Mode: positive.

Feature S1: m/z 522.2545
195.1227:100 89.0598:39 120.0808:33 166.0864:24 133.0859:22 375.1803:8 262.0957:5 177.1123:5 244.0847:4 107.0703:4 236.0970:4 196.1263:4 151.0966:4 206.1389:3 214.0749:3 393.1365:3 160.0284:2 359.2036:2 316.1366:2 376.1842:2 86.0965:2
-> By mass alone: 120.0808 C8H10N+, 89.0598 C4H9O2+. Commonly read as 120.0808 (phenylalanine immonium), 89.0598 (polyethylene glycol unit), though other structures fit. Elutes at 29 s.

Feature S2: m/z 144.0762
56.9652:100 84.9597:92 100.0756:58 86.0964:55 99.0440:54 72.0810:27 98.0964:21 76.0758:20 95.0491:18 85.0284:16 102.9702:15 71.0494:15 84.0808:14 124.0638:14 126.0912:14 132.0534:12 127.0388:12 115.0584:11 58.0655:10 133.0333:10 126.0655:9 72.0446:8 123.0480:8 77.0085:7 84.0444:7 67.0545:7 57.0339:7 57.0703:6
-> Best ion formula, uncertain: C5H10N3O2+. Some main peaks are unassigned, so the spectrum may be mixed. Elutes at 33 s.

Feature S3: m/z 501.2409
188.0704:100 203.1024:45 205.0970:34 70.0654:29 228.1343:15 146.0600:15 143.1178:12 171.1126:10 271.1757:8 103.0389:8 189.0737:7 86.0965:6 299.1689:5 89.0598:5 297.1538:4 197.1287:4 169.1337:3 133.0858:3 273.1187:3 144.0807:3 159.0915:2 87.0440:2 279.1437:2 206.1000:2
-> By mass alone: 143.1178 C7H15N2O+, 103.0389 C4H7O3+, 86.0965 C5H12N+, 70.0654 C4H8N+. Commonly read as 70.0654 (proline immonium), though other structures fit. Elutes at 58 s.

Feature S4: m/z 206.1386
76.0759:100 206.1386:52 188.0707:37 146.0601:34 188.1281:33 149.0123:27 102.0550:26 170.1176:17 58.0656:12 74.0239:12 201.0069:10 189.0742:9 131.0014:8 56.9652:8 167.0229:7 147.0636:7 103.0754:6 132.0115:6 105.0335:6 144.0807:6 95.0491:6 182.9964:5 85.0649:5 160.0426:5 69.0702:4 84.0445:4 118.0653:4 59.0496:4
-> Likely Dexpanthenol, CC(C)(CO)C(O)C(=O)NCCCO or a close isomer (C9H19NO4, [M+H]+). Elutes at 78 s.
Ranked candidates for C9H19NO4 [M+H]+: Dexpanthenol, CC(C)(CO)C(O)C(=O)NCCCO 46% | 4,4-dihydroxy-N-(3-hydroxypropyl)-3,3-dimethylbutanamide, CC(C)(CC(=O)NCCCO)C(O)O 3% | other 51%
Annotated peaks: 206.1386 C9H20NO4+ (precursor) | 188.1281 C9H18NO3+ | 170.1176 C9H16NO2+ | 118.0653 C8H8N+ | 105.0335 C7H5O+ | 103.0754 C5H11O2+ | 102.0550 C4H8NO2+ | 95.0491 C6H7O+ | 85.0649 C5H9O+ | 84.0445 C4H6NO+ | 76.0759 C3H10NO+ | 74.0239 C2H4NO2+ | 69.0702 C5H9+ | 58.0656 C3H8N+

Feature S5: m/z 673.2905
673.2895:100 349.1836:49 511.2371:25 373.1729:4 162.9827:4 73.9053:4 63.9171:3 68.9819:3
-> Losses from the precursor: C6H10O5 to 511.2371, C12H20O10 to 349.1836. Elutes at 97 s.

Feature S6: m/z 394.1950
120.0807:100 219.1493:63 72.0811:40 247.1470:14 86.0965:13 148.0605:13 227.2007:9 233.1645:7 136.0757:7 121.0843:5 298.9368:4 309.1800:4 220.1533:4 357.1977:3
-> [M+H]+ of C19H27N3O6; a weak lead is Val-Phe-Glu, CC(C)C(N)C(=O)NC(Cc1ccccc1)C(=O)NC(CCC(=O)O)C(=O)O or something close to it. Elutes at 101 s.
Ranked candidates for C19H27N3O6 [M+H]+: Val-Phe-Glu, CC(C)C(N)C(=O)NC(Cc1ccccc1)C(=O)NC(CCC(=O)O)C(=O)O 52% | other 48%
Annotated peaks: 233.1645 C14H21N2O+ | 219.1493 C13H19N2O+ | 148.0605 C5H10NO4+ | 136.0757 C8H10NO+ | 120.0807 C8H10N+ | 86.0965 C5H12N+ | 72.0811 C4H10N+

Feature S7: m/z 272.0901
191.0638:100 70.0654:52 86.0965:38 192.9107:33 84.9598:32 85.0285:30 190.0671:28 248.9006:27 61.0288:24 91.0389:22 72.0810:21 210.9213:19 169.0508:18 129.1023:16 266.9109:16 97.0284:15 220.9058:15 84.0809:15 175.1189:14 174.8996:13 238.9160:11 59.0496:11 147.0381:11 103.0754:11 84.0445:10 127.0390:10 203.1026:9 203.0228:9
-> By mass alone: 169.0508 C9H5N4+, 129.1023 C6H13N2O+, 127.0390 C6H7O3+, 103.0754 C5H11O2+, 97.0284 C5H5O2+, 91.0389 C3H7O3+, 86.0965 C5H12N+, 85.0285 C4H5O2+, 84.0809 C5H10N+, 84.0445 C4H6NO+, 72.0810 C4H10N+, 70.0654 C4H8N+, 61.0288 C2H5O2+, 59.0496 C3H7O+. Commonly read as 86.0965 (leucine or isoleucine immonium), 70.0654 (proline immonium), though other structures fit. Elutes at 116 s.

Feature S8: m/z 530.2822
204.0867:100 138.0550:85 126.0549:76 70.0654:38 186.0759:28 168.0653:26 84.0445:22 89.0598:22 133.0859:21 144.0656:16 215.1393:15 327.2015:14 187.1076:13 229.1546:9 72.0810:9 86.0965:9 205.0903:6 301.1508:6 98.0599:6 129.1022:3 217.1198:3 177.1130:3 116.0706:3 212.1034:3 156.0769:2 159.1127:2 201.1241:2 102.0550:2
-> Losses from the precursor: C8H13NO5 to 327.2015. By mass alone: 144.0656 C6H10NO3+, 138.0550 C7H8NO2+, 126.0549 C6H8NO2+, 98.0599 C5H8NO+, 89.0598 C4H9O2+, 86.0965 C5H12N+, 84.0445 C4H6NO+, 72.0810 C4H10N+, 70.0654 C4H8N+. Commonly read as 89.0598 (polyethylene glycol unit), 84.0445 (glutamate or glutamine fragment), 70.0654 (proline immonium), though other structures fit. Elutes at 120 s.

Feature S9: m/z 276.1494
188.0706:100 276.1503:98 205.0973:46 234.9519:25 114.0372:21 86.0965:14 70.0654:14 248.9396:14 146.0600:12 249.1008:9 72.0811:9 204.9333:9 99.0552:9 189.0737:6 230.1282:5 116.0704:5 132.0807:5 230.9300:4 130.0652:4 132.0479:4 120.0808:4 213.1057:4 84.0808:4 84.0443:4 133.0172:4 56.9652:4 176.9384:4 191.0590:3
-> By mass alone: 99.0552 C4H7N2O+, 86.0965 C5H12N+, 72.0811 C4H10N+, 70.0654 C4H8N+. Elutes at 122 s.

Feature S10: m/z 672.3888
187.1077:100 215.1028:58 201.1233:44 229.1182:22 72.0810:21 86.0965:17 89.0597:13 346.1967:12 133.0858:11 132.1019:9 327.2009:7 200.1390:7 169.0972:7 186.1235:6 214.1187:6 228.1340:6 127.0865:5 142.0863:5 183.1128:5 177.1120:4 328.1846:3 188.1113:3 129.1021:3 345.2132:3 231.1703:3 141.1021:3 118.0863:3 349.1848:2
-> By mass alone: 169.0972 C8H13N2O2+, 132.1019 C6H14NO2+, 89.0597 C4H9O2+, 86.0965 C5H12N+, 72.0810 C4H10N+. Commonly read as 86.0965 (leucine or isoleucine immonium), though other structures fit. Elutes at 130 s.

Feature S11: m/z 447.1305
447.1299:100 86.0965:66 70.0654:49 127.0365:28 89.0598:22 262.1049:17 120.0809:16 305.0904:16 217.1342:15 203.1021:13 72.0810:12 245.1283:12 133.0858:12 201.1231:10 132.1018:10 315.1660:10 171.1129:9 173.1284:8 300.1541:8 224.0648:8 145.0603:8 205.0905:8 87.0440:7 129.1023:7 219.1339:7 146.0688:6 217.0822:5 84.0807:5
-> Likely formula C18H24N4O6S ([M+Na]+, ion C18H24N4NaO6S+). This ion alone may not settle the call. Elutes at 135 s.
Annotated peaks: 447.1299 C18H24N4NaO6S+ (precursor) | 262.1049 C12H17NNaO4+ | 224.0648 C7H11N3NaO4+ | 219.1339 C9H19N2O4+ | 217.1342 C13H17N2O+ | 217.0822 C8H13N2O5+ | 205.0905 C4H14N4NaO4+ | 203.1021 C8H15N2O4+ | 201.1231 C9H17N2O3+ | 173.1284 C8H17N2O2+ | 171.1129 C8H15N2O2+ | 146.0688 C6H9N3Na+ | 145.0603 C5H9N2O3+ | 132.1018 C6H14NO2+ | 129.1023 C6H13N2O+ | 127.0365 C4H8NaO3+ | 120.0809 C8H10N+ | 89.0598 C4H9O2+ | 87.0440 C4H7O2+ | 86.0965 C5H12N+ | 84.0807 C5H10N+ | 72.0810 C4H10N+ | 70.0654 C4H8N+

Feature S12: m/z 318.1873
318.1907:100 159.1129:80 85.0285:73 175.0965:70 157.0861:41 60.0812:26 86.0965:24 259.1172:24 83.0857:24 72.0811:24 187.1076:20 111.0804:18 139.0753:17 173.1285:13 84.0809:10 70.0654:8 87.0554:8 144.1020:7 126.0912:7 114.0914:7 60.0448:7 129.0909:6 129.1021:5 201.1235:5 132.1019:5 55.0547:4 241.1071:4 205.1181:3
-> By mass alone: 132.1019 C6H14NO2+, 126.0912 C7H12NO+, 114.0914 C6H12NO+, 111.0804 C7H11O+, 87.0554 C3H7N2O+, 86.0965 C5H12N+, 85.0285 C4H5O2+, 84.0809 C5H10N+, 83.0857 C6H11+, 72.0811 C4H10N+, 70.0654 C4H8N+, 60.0812 C3H10N+, 60.0448 C2H6NO+, 55.0547 C4H7+. Commonly read as 86.0965 (leucine or isoleucine immonium), 85.0285 (the acylcarnitine marker), though other structures fit. Elutes at 137 s.

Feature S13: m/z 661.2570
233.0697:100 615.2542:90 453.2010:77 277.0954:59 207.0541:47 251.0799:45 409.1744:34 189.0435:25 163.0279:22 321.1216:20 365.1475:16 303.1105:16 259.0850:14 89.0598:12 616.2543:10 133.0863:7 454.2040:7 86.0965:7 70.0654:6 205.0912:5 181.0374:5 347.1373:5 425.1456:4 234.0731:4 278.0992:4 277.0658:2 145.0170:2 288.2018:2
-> Losses from the precursor: CH2O2 to 615.2542. By mass alone: 89.0598 C4H9O2+, 86.0965 C5H12N+, 70.0654 C4H8N+. Elutes at 146 s.

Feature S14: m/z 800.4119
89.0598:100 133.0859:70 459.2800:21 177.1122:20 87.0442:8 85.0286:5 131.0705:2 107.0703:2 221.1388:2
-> By mass alone: 89.0598 C4H9O2+, 87.0442 C4H7O2+, 85.0286 C4H5O2+. Commonly read as 89.0598 (polyethylene glycol unit), though other structures fit. Elutes at 152 s.

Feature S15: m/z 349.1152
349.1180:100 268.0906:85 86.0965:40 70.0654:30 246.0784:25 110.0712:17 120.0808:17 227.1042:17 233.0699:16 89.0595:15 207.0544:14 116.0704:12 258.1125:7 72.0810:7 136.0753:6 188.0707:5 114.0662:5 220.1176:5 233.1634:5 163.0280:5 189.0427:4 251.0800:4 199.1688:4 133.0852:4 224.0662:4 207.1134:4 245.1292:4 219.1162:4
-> By mass alone: 120.0808 C8H10N+, 116.0704 C5H10NO2+, 114.0662 C4H8N3O+, 110.0712 C5H8N3+, 89.0595 C4H9O2+, 86.0965 C5H12N+, 72.0810 C4H10N+, 70.0654 C4H8N+. Commonly read as 120.0808 (phenylalanine immonium), 110.0712 (histidine immonium), 89.0595 (polyethylene glycol unit), though other structures fit. Tentative formulas, best first: C18H16F3N2O2+, score 0.24. Elutes at 154 s.

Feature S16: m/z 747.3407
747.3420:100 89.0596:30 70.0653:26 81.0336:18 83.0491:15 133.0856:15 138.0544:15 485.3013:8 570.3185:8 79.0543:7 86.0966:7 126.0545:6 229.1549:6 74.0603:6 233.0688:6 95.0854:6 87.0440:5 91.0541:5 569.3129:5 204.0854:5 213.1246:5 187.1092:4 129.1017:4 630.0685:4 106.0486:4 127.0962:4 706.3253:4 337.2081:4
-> By mass alone: 95.0854 C7H11+, 91.0541 C7H7+, 89.0596 C4H9O2+, 87.0440 C4H7O2+, 86.0966 C5H12N+, 83.0491 C5H7O+, 81.0336 C5H5O+, 79.0543 C6H7+, 74.0603 C3H8NO+, 70.0653 C4H8N+. Commonly read as 91.0541 (benzyl or tropylium), 89.0596 (polyethylene glycol unit), 86.0966 (leucine or isoleucine immonium), though other structures fit. Elutes at 168 s.

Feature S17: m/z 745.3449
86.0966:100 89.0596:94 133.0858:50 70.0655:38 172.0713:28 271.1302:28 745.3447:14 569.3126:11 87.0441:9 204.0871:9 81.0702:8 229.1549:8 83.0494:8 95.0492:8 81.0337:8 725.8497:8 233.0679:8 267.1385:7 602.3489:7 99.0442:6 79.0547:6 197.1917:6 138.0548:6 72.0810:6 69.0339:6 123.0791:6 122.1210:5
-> Losses from the precursor: C6H8O6 to 569.3126. By mass alone: 172.0713 C6H10N3O3+, 138.0548 C7H8NO2+, 99.0442 C5H7O2+, 95.0492 C6H7O+, 89.0596 C4H9O2+, 87.0441 C4H7O2+, 86.0966 C5H12N+, 83.0494 C5H7O+, 81.0702 C6H9+, 81.0337 C5H5O+, 79.0547 C6H7+, 72.0810 C4H10N+, 70.0655 C4H8N+, 69.0339 C4H5O+. Commonly read as 89.0596 (polyethylene glycol unit), 86.0966 (leucine or isoleucine immonium), 70.0655 (proline immonium), though other structures fit. Elutes at 169 s.

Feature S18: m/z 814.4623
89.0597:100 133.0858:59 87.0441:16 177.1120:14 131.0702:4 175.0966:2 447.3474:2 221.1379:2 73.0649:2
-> Likely formula C34H68O20 ([M+NH4]+, ion C34H72NO20+). Elutes at 176 s.
Ranked candidates for C34H68O20 [M+NH4]+: OCCOCCOCCOCCOCCOCCOCCOCCOCCOCCOCCOCCOCCOCCOC1OC(CO)C(O)C(O)C1O (in silico) 15% | other 85%
Annotated peaks: 177.1120 C8H17O4+ | 131.0702 C6H11O3+ | 89.0597 C4H9O2+ | 87.0441 C4H7O2+

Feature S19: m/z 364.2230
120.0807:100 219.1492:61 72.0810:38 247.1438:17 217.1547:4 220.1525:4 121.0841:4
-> [M+H]+ of C19H29N3O4; a weak lead is Val-Phe-Val, CC(C)C(N)C(=O)NC(Cc1ccccc1)C(=O)NC(C(=O)O)C(C)C or something close to it. Elutes at 179 s.
Ranked candidates for C19H29N3O4 [M+H]+: Phe-Val-Val, CC(C)C(NC(=O)C(NC(=O)C(N)Cc1ccccc1)C(C)C)C(=O)O 30% | Val-Phe-Val, CC(C)C(N)C(=O)NC(Cc1ccccc1)C(=O)NC(C(=O)O)C(C)C 5% | other 65%
Annotated peaks: 247.1438 C14H19N2O2+ | 219.1492 C13H19N2O+ | 217.1547 C10H21N2O3+ | 120.0807 C8H10N+ | 72.0810 C4H10N+

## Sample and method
Source: Homo sapiens
Acquired on: Q Exactive
Study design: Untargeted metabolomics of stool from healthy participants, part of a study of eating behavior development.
Material: stool
Method: C18 RP-UHPLC, Q Exactive, positive mode
Extract: ethanol-water (9:1)
Clinical group: healthy
Title: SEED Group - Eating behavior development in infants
Keywords: Metabolomics
Accession: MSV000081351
